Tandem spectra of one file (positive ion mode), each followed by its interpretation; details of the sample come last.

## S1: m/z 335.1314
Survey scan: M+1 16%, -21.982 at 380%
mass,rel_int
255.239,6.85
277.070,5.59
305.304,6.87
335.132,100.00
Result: Best ion formula, uncertain: C13H20N4NaO5+. This scan alone may not settle the call. RT 7.7 min. Collision energy 35.

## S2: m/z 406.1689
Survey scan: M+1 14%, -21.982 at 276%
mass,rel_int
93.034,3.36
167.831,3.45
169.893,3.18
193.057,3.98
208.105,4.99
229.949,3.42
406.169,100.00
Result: Ion C16H25N5NaO6+, likely [M+Na]+ of C16H25N5O6; structure open. This ion alone may not settle the call. RT 7.8 min. Collision energy 35.

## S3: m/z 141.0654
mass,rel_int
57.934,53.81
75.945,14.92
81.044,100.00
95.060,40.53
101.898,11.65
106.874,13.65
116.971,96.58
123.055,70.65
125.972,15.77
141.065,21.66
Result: [M+H]+ of C6H8N2O2, probably imidazole propionate, O=C(O)CCc1c[nH]cn1. Class: Azoles. This scan alone may not settle the call. The spectrum may be mixed. RT 7.8 min. Collision energy 35.
Candidates for C6H8N2O2 [M+H]+, with the chance of each: imidazole propionate, O=C(O)CCc1c[nH]cn1 (80%); 2-(1,2-dihydropyrazin-2-yl)acetic acid, O=C(O)CC1C=NC=CN1 (3%); something else (17%)

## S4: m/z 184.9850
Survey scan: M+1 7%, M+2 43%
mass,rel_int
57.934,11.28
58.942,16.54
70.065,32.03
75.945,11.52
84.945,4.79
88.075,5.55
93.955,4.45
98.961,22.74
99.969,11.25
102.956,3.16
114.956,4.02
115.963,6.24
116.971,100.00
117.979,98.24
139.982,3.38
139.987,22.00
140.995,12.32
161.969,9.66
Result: Reads as inorganic or metal-containing ion. RT 7.8 min. Collision energy 35.

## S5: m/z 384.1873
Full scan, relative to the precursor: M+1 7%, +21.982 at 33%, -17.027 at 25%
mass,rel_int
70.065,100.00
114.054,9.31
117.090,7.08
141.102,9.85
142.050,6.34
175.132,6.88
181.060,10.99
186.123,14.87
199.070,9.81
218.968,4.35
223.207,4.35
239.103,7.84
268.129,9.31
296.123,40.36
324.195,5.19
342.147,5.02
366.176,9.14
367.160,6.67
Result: Ion C16H26N5O6+, likely [M+H]+ of C16H25N5O6; structure open. RT 7.8 min. Collision energy 35.
Candidates for C16H25N5O6 [M+H]+, with the chance of each: CC(NC(=O)C1CCCN1C(=O)CNC(=O)C1CC(O)CN1C=O)C(N)=O (in silico) (19%); something else (81%)

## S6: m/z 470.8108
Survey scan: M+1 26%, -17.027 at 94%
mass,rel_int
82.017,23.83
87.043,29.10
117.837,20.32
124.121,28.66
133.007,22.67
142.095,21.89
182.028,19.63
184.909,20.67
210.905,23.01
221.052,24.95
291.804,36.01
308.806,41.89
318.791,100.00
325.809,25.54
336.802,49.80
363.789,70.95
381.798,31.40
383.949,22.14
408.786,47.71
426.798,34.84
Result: Reads as inorganic or metal-containing ion. RT 7.8 min. Collision energy 35.

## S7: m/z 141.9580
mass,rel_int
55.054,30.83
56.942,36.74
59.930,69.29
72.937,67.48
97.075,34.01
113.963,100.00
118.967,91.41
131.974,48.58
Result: Reads as inorganic or metal-containing ion. The spectrum may be mixed. RT 7.8 min. Collision energy 35.

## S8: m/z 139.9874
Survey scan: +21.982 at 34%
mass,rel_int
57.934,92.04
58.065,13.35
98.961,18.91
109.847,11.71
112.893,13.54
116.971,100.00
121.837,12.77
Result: Reads as inorganic or metal-containing ion. RT 7.8 min. Collision energy 35.

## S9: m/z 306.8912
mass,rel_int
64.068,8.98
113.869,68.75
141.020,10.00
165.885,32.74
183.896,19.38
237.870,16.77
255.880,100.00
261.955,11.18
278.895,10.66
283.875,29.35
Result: Reads as inorganic or metal-containing ion. RT 7.8 min. Collision energy 35.

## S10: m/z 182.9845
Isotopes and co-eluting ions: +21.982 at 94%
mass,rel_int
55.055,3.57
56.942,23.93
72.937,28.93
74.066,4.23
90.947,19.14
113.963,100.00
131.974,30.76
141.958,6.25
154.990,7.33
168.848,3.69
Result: Reads as inorganic or metal-containing ion. RT 7.8 min. Collision energy 35.

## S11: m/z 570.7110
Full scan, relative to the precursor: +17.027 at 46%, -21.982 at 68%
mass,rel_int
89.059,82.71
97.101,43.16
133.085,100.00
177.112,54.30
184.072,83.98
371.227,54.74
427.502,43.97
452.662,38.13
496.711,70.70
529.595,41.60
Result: Reads as inorganic or metal-containing ion. This scan alone may not settle the call. RT 7.8 min. Collision energy 35.

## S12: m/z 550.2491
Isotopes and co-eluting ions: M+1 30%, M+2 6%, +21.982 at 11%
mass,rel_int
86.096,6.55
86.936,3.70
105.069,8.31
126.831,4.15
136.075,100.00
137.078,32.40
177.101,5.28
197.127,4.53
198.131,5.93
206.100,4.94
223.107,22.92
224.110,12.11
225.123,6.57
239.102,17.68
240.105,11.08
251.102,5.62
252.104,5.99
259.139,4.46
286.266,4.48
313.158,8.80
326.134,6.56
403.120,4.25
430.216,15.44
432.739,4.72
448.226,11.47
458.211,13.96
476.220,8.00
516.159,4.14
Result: Peaks explained: 223.107 C11H15N2O3+, 136.075 C8H10NO+. Ion C25H36N5O9+, likely [M+H]+ of C25H35N5O9; structure open. Class: Polypeptides. RT 7.8 min. Collision energy 35.

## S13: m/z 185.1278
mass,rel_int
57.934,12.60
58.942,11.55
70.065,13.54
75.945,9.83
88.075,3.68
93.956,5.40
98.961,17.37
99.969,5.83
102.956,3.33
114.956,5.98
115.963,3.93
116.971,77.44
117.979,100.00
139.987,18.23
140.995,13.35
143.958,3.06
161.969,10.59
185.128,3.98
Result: Ion C9H17N2O2+, likely [M+H]+ of C9H16N2O2; structure open. Some main peaks are unassigned, so the spectrum may be mixed. The spectrum may be mixed. RT 7.8 min. Collision energy 35.

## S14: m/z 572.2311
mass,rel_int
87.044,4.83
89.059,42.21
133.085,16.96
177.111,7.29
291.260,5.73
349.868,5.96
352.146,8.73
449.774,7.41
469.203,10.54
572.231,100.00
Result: Ion C25H35N5NaO9+, likely [M+Na]+ of C25H35N5O9; structure open. This scan alone may not settle the call. The spectrum may be mixed. RT 7.8 min. Collision energy 35.

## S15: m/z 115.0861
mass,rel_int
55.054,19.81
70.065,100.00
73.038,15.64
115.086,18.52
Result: Ion C5H11N2O+, likely [M+H]+ of C5H10N2O; structure open. The spectrum may be mixed. RT 7.8 min. Collision energy 35.
Candidates for C5H10N2O [M+H]+, with the chance of each: 1,3-diazepan-2-one, O=C1NCCCCN1 (14%); 3-aminopiperidin-2-one, NC1CCCNC1=O (9%); prolinamide, NC(=O)C1CCCN1 (9%); something else (68%)

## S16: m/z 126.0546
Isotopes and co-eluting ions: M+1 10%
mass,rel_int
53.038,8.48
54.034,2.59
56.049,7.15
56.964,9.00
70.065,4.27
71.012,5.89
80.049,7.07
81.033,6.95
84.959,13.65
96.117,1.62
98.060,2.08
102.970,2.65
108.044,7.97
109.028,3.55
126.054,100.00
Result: Peaks explained: 108.044 C6H6NO+, 53.038 C4H5+. Ion C6H8NO2+, likely [M+H]+ of C6H7NO2; structure open. RT 7.8 min. Collision energy 35.
Candidates for C6H7NO2 [M+H]+, with the chance of each: 7-methyl-4H-1,4-oxazepin-5-one, CC1=CC(=O)NC=CO1 (9%); 2-methyl-4H-1,4-oxazepin-5-one, CC1=CNC(=O)C=CO1 (6%); Cc1occc(=O)c1N (in silico) (4%); 2-methyl-1,4-oxazepin-6-ol, CC1=CN=CC(O)=CO1 (3%); Cc1c(N)occc1=O (in silico) (3%); something else (75%)

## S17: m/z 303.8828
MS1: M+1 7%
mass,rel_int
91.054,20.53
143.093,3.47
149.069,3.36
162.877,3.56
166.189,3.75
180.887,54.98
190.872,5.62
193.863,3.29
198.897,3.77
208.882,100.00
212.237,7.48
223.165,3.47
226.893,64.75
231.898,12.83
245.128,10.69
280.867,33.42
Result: Reads as inorganic or metal-containing ion. RT 7.8 min. Collision energy 35.

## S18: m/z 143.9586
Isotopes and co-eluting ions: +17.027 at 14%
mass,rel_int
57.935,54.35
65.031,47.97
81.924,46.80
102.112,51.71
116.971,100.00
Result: Reads as inorganic or metal-containing ion. RT 7.8 min. Collision energy 35.

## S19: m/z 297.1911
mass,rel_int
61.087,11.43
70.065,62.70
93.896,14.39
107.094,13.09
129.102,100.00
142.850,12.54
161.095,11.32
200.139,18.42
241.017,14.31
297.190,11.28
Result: Fragment formulas: 200.139 C9H18N3O2+, 129.102 C6H13N2O+, 70.065 C4H8N+. Best ion formula, uncertain: C14H25N4O3+. RT 7.8 min. Collision energy 35.

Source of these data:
Acquired on: Obitrap ID-X Tribrid
Run details: method: HILIC, positive ESI, metabolomics; run type: pooled QC; material: Bone
Dataset: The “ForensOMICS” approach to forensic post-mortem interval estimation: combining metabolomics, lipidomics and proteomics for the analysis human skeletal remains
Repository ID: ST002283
